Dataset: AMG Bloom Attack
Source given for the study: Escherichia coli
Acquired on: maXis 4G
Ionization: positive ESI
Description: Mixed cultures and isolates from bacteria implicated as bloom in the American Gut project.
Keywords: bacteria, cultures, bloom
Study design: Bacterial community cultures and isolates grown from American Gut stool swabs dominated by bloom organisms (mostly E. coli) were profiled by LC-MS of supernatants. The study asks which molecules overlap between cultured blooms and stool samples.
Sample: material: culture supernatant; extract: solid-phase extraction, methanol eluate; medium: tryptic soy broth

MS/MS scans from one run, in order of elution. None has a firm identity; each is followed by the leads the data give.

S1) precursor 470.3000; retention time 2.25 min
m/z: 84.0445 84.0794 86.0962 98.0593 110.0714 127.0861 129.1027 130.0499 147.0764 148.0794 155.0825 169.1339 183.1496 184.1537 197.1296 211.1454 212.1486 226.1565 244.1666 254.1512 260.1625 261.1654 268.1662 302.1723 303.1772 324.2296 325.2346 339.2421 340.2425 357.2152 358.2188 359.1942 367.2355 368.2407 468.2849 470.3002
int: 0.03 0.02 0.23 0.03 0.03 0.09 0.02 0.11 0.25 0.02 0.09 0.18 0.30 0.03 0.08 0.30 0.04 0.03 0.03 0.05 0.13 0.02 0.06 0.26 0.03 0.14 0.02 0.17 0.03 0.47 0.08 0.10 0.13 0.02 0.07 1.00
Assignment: Likely formula C22H39N5O6 ([M+H]+, ion C22H40N5O6+). Likely class: Polypeptides. Estimated probability 0.80.

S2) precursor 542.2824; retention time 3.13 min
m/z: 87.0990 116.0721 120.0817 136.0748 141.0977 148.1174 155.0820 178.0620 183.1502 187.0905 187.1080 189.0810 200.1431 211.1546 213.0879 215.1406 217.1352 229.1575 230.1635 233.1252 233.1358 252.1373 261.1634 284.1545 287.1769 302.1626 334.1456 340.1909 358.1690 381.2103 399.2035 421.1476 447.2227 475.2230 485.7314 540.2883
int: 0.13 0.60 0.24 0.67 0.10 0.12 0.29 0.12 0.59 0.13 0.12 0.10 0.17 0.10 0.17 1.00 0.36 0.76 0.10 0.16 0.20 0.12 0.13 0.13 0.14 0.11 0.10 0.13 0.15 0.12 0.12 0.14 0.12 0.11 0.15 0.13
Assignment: Low-mass fragments fit 120.0817 C8H10N+, 116.0721 C5H10NO2+. Possible markers: 120.0817 (phenylalanine immonium). No formula scored well. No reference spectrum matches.

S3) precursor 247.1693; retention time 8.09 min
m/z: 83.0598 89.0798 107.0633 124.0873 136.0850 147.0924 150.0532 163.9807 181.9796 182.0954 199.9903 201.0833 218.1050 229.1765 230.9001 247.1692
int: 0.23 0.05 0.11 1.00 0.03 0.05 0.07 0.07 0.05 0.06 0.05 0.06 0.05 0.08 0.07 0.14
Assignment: Composition C12H19N6+; not identified further. A better scan would help confirm this. Estimated probability 0.95.

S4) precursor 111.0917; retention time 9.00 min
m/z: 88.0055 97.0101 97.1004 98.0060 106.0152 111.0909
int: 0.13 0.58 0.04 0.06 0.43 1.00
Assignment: Ion formula probably C6H11N2+. A better scan would help confirm this.

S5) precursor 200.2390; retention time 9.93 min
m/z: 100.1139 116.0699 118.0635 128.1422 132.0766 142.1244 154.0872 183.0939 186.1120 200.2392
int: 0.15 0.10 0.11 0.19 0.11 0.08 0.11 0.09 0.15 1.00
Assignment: Ion formula probably C13H30N+. A better scan would help confirm this.
